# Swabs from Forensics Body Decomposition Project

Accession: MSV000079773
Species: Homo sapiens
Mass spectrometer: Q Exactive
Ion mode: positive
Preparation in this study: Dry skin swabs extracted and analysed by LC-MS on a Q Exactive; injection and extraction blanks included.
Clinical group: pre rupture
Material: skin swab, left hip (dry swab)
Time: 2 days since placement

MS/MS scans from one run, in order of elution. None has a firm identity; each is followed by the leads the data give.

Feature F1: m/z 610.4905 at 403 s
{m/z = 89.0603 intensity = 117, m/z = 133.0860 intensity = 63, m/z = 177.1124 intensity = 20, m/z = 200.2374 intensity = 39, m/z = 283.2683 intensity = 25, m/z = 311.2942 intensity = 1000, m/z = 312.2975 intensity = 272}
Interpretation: Tentatively CCCCCCCCCCCCCCCCCC(=O)OCCOCCOCCOCCOCCOCCOCCO or a related isomer (C32H64O9, [M+NH4]+). Class: Fatty Acyls. (p = 0.57).
Annotated peaks: m/z 311.2942 C20H39O2+
Chance of each structure for C32H64O9 [M+NH4]+: 0.57 CCCCCCCCCCCCCCCCCC(=O)OCCOCCOCCOCCOCCOCCOCCO; 0.43 not listed

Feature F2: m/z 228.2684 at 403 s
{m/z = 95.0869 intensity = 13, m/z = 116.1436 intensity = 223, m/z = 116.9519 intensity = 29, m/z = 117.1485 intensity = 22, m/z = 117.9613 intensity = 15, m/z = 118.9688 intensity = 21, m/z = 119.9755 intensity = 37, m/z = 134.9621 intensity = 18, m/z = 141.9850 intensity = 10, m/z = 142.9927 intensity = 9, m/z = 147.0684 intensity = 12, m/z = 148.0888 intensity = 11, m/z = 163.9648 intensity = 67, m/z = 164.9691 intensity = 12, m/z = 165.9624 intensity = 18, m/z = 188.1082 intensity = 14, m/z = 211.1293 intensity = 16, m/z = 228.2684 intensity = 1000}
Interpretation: Ion formula probably C15H34N+. (p = 0.81).
Annotated peaks: m/z 116.1436 C7H18N+ (C8H16 lost); m/z 228.2684 C15H34N+ (precursor)

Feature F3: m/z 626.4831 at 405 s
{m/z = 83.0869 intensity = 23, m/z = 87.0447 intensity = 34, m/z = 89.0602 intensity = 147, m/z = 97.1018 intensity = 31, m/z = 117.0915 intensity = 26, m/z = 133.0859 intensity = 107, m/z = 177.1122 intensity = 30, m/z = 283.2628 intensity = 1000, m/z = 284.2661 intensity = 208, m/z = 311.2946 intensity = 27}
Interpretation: Likely CCCCCCCCCCCCCCCC(=O)OCCOCCOCCOCCOCCOCCOCCOCCO or a close isomer (C32H64O10, [M+NH4]+). Class: Fatty Acyls. (p = 0.78).
Annotated peaks: m/z 89.0602 C4H9O2+; m/z 283.2628 C18H35O2+
Chance of each structure for C32H64O10 [M+NH4]+: 0.78 CCCCCCCCCCCCCCCC(=O)OCCOCCOCCOCCOCCOCCOCCOCCO; 0.22 not listed

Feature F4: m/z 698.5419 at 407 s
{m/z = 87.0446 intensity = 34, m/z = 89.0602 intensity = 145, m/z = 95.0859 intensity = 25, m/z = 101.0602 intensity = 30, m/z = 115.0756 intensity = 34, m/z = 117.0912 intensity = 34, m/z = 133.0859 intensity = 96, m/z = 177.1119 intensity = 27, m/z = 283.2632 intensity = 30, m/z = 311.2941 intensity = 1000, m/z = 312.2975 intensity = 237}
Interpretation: Likely CCCCCCCCCCCCCCCCCC(=O)OCCOCCOCCOCCOCCOCCOCCOCCOCCO or a close isomer (C36H72O11, [M+NH4]+). Class: Fatty Acyls. (p = 0.73).
Annotated peaks: m/z 89.0602 C4H9O2+; m/z 311.2941 C20H39O2+
Chance of each structure for C36H72O11 [M+NH4]+: 0.73 CCCCCCCCCCCCCCCCCC(=O)OCCOCCOCCOCCOCCOCCOCCOCCOCCO; 0.27 not listed

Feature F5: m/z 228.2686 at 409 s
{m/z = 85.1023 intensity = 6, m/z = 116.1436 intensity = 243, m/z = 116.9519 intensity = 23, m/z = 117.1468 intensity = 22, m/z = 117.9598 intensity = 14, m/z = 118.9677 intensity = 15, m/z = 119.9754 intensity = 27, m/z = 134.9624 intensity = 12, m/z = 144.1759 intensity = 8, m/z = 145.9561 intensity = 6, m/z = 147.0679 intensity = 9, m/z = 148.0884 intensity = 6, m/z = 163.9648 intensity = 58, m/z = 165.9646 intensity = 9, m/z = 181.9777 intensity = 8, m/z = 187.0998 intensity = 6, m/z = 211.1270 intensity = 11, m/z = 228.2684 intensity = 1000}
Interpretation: Ion formula probably C15H34N+. This scan alone may not settle the call. (p = 0.79).
Annotated peaks: m/z 116.1436 C7H18N+ (C8H16 lost); m/z 228.2684 C15H34N+ (precursor)

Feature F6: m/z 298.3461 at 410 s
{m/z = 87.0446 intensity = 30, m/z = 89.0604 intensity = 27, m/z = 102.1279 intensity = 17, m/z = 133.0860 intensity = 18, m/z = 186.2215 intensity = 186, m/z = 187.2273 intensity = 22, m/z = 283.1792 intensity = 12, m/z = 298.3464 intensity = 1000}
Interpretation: Ion formula probably C20H44N+. Class: Organonitrogen compounds. (p = 0.66).
Annotated peaks: m/z 102.1279 C6H16N+ (C14H28 lost); m/z 186.2215 C12H28N+ (C8H16 lost); m/z 298.3464 C20H44N+ (precursor)

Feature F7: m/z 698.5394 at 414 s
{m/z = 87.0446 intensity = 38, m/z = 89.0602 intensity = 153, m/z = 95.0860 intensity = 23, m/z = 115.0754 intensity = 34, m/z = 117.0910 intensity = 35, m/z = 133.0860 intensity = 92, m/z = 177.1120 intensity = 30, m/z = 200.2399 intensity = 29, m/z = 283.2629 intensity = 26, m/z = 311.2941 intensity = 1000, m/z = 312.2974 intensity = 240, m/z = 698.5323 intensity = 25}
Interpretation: Likely CCCCCCCCCCCCCCCCCC(=O)OCCOCCOCCOCCOCCOCCOCCOCCOCCO or a close isomer (C36H72O11, [M+NH4]+). Class: Fatty Acyls. (p = 0.73).
Annotated peaks: m/z 89.0602 C4H9O2+; m/z 311.2941 C20H39O2+
Chance of each structure for C36H72O11 [M+NH4]+: 0.73 CCCCCCCCCCCCCCCCCC(=O)OCCOCCOCCOCCOCCOCCOCCOCCOCCO; 0.27 not listed

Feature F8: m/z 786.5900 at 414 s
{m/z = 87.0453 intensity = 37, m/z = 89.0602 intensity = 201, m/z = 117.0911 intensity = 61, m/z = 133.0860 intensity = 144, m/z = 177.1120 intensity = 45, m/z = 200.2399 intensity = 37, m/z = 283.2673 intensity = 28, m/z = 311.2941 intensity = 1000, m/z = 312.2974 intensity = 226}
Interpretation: Tentatively CCCCCCCCCCCCCCCCCC(=O)OCCOCCOCCOCCOCCOCCOCCOCCOCCOCCOCCO or a related isomer (C40H80O13, [M+NH4]+). Class: Fatty Acyls. (p = 0.68).
Annotated peaks: m/z 89.0602 C4H9O2+; m/z 117.0911 C6H13O2+; m/z 311.2941 C20H39O2+
Chance of each structure for C40H80O13 [M+NH4]+: 0.68 CCCCCCCCCCCCCCCCCC(=O)OCCOCCOCCOCCOCCOCCOCCOCCOCCOCCOCCO; 0.32 not listed

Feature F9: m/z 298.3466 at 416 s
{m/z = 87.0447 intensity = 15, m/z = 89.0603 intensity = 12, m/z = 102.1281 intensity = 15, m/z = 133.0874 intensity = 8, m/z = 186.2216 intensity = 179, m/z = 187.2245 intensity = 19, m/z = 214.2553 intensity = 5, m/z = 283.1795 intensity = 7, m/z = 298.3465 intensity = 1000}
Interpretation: Tentative formulas, best first: C20H44N+ (47% of fragment height). If C20H44N+: peaks explained: 186.2216 C12H28N+, 102.1281 C6H16N+. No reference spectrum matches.

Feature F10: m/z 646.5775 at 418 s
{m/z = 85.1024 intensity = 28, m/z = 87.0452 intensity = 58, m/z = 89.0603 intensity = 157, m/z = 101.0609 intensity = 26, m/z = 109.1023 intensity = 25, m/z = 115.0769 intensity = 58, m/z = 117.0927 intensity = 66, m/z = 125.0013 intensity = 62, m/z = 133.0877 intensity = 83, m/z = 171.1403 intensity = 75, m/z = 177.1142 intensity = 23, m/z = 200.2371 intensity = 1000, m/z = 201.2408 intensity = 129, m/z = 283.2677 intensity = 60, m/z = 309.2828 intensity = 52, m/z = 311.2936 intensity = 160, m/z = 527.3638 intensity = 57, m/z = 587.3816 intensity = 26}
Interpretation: Fragments with one fitting formula: 89.0603 C4H9O2+. Often a marker: 89.0603 (polyethylene glycol unit); isomers are possible. Tentative formulas, best first: C41H76NO4+ (36% of fragment height). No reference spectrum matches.

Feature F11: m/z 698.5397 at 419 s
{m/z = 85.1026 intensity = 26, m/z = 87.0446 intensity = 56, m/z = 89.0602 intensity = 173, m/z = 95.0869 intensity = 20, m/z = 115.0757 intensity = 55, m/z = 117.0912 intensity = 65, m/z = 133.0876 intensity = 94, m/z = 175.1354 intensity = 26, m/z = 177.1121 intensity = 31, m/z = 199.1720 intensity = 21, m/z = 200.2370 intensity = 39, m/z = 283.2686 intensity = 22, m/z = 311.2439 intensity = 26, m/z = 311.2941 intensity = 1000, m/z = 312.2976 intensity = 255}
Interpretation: Likely CCCCCCCCCCCCCCCCCC(=O)OCCOCCOCCOCCOCCOCCOCCOCCOCCO or a close isomer (C36H72O11, [M+NH4]+). Class: Fatty Acyls. (p = 0.73).
Annotated peaks: m/z 87.0446 C4H7O2+; m/z 89.0602 C4H9O2+; m/z 115.0757 C6H11O2+; m/z 117.0912 C6H13O2+; m/z 311.2941 C20H39O2+
Chance of each structure for C36H72O11 [M+NH4]+: 0.73 CCCCCCCCCCCCCCCCCC(=O)OCCOCCOCCOCCOCCOCCOCCOCCOCCO; 0.27 not listed

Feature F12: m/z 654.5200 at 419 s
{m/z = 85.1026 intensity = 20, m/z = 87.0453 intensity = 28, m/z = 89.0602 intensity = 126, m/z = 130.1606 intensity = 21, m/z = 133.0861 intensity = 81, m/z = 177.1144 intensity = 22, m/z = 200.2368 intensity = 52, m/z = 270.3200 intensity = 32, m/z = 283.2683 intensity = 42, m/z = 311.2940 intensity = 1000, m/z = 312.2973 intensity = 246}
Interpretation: Fragments with one fitting formula: 89.0602 C4H9O2+. Tentative formulas, best first: C40H68N3O4+ (56% of fragment height). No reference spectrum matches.

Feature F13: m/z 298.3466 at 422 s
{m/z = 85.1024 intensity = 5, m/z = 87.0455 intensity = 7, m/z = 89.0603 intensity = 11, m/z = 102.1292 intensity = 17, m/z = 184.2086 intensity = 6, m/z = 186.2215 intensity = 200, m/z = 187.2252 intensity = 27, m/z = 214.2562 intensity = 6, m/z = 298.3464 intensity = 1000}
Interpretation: Tentative formulas, best first: C20H44N+ (39% of fragment height). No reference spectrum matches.

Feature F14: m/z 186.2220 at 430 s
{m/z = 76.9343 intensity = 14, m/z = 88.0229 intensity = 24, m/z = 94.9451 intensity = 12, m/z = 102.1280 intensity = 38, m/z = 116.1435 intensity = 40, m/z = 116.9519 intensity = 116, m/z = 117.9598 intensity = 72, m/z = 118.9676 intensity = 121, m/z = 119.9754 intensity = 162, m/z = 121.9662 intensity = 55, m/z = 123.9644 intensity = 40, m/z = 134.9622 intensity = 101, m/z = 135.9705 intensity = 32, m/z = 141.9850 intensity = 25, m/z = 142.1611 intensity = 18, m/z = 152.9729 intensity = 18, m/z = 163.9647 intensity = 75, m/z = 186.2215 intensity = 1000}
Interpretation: Ion formula probably C12H28N+. May be an in-source fragment.

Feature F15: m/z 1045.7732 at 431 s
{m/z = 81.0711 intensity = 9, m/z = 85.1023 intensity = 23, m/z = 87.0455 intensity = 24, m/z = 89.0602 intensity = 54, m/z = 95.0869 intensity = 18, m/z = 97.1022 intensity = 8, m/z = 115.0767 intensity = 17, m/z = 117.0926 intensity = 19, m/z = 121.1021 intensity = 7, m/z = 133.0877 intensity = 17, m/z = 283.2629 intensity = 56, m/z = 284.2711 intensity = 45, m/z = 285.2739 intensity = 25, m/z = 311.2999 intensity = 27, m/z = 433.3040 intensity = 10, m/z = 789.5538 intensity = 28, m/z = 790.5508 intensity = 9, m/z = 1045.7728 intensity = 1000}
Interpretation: Fragments with one fitting formula: 121.1021 C9H13+, 89.0602 C4H9O2+. Often a marker: 89.0602 (polyethylene glycol unit); isomers are possible. No formula scored well. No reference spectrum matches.

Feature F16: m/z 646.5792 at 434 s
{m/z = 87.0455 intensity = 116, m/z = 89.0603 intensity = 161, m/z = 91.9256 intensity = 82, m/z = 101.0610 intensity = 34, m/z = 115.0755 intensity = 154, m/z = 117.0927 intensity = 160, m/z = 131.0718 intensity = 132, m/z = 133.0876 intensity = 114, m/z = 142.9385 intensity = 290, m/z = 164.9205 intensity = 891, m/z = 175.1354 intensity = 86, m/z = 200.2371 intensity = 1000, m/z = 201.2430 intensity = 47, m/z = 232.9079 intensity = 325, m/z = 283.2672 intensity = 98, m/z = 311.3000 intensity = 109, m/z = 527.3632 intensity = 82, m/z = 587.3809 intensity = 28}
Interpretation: Fragments with one fitting formula: 115.0755 C6H11O2+, 89.0603 C4H9O2+. Often a marker: 89.0603 (polyethylene glycol unit); isomers are possible. No formula scored well. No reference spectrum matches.

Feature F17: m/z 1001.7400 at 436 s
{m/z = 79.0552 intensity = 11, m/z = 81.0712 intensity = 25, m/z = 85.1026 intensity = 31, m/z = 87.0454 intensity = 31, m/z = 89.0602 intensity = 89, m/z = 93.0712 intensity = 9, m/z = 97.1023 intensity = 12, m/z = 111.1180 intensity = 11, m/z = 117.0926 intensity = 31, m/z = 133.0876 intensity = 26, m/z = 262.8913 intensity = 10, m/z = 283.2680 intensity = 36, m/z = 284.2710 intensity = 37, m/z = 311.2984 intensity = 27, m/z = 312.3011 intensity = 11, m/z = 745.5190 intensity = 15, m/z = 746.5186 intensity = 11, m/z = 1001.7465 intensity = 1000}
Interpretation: Fragments with one fitting formula: 89.0602 C4H9O2+. Often a marker: 89.0602 (polyethylene glycol unit); isomers are possible. No formula scored well. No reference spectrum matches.

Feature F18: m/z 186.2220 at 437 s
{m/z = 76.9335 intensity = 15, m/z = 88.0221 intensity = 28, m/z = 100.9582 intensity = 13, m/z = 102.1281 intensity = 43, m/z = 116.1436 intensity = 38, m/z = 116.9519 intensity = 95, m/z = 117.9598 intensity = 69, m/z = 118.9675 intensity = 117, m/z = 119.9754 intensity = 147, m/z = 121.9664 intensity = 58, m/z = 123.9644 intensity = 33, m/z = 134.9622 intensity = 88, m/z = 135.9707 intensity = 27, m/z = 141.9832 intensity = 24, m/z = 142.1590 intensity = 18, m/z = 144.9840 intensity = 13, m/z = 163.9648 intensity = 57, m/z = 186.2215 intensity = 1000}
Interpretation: Fragments with one fitting formula: 142.1590 C9H20N+, 116.1436 C7H18N+, 102.1281 C6H16N+. No formula scored well. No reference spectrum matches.

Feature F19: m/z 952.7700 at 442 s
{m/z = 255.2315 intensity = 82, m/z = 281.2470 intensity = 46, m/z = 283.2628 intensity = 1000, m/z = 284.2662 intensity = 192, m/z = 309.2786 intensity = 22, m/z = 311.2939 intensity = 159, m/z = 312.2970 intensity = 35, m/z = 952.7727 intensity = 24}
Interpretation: Ion C52H106NO13+, likely [M+NH4]+ of C52H102O13; structure open. Class: Glycerolipids. (p = 0.80).
Annotated peaks: m/z 255.2315 C16H31O2+; m/z 281.2470 C18H33O2+; m/z 283.2628 C18H35O2+; m/z 311.2939 C20H39O2+; m/z 952.7727 C52H106NO13+ (precursor)
Chance of each structure for C52H102O13 [M+NH4]+: 0.45 CCCCCCCCCCCCCCCC(=O)OCCOCCOCCOCCOCCOCCOCCOCCOCCOCCOC(=O)CCCCCCCCCCCCCCC; 0.06 CCCCCCCCCCCCCCCCCC(=O)OCCOCCOCCOCCOCCOCCOCCOCCOCCOCCOC(=O)CCCCCCCCCCCCC (in silico); 0.49 not listed

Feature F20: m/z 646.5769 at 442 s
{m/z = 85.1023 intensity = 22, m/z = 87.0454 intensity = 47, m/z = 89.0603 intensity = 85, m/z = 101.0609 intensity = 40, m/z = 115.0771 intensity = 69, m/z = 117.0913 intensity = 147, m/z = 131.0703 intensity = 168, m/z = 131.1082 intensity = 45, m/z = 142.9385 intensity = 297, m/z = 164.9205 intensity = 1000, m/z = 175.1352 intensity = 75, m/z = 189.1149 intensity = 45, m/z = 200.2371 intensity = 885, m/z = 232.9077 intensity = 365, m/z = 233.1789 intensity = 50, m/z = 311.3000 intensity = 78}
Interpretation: Fragments with one fitting formula: 117.0913 C6H13O2+, 89.0603 C4H9O2+. No formula scored well. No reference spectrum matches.

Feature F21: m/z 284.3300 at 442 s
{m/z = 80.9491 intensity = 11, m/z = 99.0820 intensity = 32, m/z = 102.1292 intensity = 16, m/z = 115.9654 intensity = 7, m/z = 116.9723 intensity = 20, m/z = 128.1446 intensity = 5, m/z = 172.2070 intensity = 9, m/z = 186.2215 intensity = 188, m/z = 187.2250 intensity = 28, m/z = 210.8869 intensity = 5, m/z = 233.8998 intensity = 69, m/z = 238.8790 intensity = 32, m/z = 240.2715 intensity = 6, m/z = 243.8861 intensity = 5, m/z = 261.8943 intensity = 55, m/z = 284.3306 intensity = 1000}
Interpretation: Ion formula probably C19H42N+. This scan alone may not settle the call.

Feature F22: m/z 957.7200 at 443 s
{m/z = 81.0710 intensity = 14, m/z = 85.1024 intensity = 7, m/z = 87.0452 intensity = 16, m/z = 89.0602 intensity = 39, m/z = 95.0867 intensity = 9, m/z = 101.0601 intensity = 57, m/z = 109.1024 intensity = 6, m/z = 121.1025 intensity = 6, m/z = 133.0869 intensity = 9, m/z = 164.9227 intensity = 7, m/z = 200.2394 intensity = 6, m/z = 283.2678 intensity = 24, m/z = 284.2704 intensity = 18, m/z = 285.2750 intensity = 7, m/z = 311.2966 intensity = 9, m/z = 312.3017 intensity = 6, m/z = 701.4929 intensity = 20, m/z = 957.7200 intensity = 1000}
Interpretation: Ion C52H102NaO13+, likely [M+Na]+ of C52H102O13; structure open. Class: Glycerolipids. This ion alone may not settle the call. (p = 0.75).
Annotated peaks: m/z 87.0452 C4H7O2+; m/z 101.0601 C5H9O2+; m/z 109.1024 C8H13+; m/z 311.2966 C20H39O2+; m/z 957.7200 C52H102NaO13+ (precursor)

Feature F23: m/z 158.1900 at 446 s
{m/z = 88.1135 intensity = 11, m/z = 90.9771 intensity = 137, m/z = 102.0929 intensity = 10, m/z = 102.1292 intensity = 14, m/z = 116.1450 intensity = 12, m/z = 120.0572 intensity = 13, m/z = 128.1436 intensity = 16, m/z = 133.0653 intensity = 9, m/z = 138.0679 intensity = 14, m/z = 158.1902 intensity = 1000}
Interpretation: Ion formula probably C10H24N+. This spectrum alone may not be enough to confirm it.

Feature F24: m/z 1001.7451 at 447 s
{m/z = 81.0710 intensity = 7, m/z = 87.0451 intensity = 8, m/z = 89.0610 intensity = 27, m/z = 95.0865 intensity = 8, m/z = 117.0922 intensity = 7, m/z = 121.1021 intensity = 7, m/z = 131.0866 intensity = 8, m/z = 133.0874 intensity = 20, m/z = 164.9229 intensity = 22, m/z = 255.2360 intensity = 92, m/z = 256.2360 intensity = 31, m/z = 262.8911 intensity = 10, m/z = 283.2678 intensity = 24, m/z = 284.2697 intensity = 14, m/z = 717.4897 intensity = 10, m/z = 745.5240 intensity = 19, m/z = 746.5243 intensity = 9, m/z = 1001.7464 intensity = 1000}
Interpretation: Fragments with one fitting formula: 121.1021 C9H13+, 95.0865 C7H11+. No formula scored well. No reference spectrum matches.

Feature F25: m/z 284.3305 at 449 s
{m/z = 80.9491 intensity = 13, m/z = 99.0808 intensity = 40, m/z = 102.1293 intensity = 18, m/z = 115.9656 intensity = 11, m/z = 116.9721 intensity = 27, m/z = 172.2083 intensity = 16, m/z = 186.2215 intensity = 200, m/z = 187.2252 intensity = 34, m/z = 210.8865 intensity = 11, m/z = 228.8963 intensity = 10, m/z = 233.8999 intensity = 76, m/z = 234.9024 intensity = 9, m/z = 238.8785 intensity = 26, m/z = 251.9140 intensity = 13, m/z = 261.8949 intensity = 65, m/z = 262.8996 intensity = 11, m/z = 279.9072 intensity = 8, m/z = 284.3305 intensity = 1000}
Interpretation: Ion formula probably C19H42N+. This scan alone may not settle the call.
